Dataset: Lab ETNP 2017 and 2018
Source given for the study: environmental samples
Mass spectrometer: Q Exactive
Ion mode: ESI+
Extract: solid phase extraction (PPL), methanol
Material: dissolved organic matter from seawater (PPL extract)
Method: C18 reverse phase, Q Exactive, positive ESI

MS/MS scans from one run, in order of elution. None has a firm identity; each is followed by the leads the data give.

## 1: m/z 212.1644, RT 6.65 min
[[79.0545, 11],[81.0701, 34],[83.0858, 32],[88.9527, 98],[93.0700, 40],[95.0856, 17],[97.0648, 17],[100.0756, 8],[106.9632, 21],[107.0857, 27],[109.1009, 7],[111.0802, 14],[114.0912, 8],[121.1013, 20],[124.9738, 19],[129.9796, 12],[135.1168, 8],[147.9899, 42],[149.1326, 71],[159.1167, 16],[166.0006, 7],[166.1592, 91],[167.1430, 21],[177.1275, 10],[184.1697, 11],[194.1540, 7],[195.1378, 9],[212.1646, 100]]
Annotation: The ion is C12H22NO2+.
Peak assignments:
  m/z 79.0545 C6H7+
  m/z 81.0701 C6H9+
  m/z 83.0858 C6H11+
  m/z 93.0700 C7H9+
  m/z 95.0856 C7H11+
  m/z 97.0648 C6H9O+
  m/z 100.0756 C5H10NO+
  m/z 107.0857 C8H11+
  m/z 109.1009 C8H13+
  m/z 111.0802 C7H11O+
  m/z 114.0912 C6H12NO+
  m/z 121.1013 C9H13+
  m/z 135.1168 C10H15+
  m/z 149.1326 C11H17+
  m/z 159.1167 C12H15+
  m/z 166.1592 C11H20N+
  m/z 167.1430 C11H19O+
  m/z 177.1275 C12H17O+
  m/z 184.1697 C11H22NO+
  m/z 194.1540 C12H20NO+
  m/z 195.1378 C12H19O2+
  m/z 212.1646 C12H22NO2+ precursor
Ranked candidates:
  azacyclotridecane-2,13-dione, O=C1CCCCCCCCCCC(=O)N1 as [M+H]+, p=0.16
  12-amino-12-oxododecanoic acid, NC(=O)CCCCCCCCCCC(=O)O as [M+H-H2O]+ (in silico), p=0.09
  none of these, p=0.75

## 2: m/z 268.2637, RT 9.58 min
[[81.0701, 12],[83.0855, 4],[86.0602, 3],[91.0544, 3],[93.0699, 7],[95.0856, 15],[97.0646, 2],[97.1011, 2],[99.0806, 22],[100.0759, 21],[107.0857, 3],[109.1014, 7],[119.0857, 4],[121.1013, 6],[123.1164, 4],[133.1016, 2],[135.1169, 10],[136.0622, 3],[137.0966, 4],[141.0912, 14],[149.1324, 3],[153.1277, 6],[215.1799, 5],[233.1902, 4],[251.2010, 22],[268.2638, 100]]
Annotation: Ion formula probably C17H34NO+.
Peak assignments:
  m/z 81.0701 C6H9+
  m/z 83.0855 C6H11+
  m/z 86.0602 C4H8NO+
  m/z 91.0544 C7H7+
  m/z 93.0699 C7H9+
  m/z 95.0856 C7H11+
  m/z 97.0646 C6H9O+
  m/z 97.1011 C7H13+
  m/z 99.0806 C6H11O+
  m/z 100.0759 C5H10NO+
  m/z 107.0857 C8H11+
  m/z 109.1014 C8H13+
  m/z 119.0857 C9H11+
  m/z 121.1013 C9H13+
  m/z 123.1164 C9H15+
  m/z 133.1016 C10H13+
  m/z 135.1169 C10H15+
  m/z 137.0966 C9H13O+
  m/z 153.1277 C10H17O+
  m/z 268.2638 C17H34NO+ precursor

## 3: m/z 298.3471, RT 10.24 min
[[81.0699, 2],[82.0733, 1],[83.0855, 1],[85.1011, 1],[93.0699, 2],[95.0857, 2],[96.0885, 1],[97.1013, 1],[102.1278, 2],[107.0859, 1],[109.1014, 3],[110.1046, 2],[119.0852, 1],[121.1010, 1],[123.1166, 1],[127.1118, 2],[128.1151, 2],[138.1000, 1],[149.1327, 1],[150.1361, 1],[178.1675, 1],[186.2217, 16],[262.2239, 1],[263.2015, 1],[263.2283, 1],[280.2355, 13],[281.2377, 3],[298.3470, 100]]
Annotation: The ion is C20H44N+.

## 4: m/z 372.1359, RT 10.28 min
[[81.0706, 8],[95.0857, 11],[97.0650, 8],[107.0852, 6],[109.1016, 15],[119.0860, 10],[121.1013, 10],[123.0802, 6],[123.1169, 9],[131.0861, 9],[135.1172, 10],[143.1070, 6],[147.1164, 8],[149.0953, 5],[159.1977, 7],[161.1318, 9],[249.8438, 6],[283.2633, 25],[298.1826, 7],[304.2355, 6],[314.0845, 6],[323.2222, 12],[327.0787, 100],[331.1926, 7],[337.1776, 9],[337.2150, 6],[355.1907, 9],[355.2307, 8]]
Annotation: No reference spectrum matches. Tentative formulas, best first: C20H23NO4P+ 0.14. Precursor loses C2H7N to 327.0787. Low-mass fragments fit 147.1164 C11H15+, 143.1070 C8H15O2+, 135.1172 C10H15+, 131.0861 C10H11+, 123.1169 C9H15+, 123.0802 C8H11O+, 121.1013 C9H13+, 119.0860 C9H11+, 109.1016 C8H13+, 107.0852 C8H11+, 97.0650 C6H9O+, 95.0857 C7H11+.
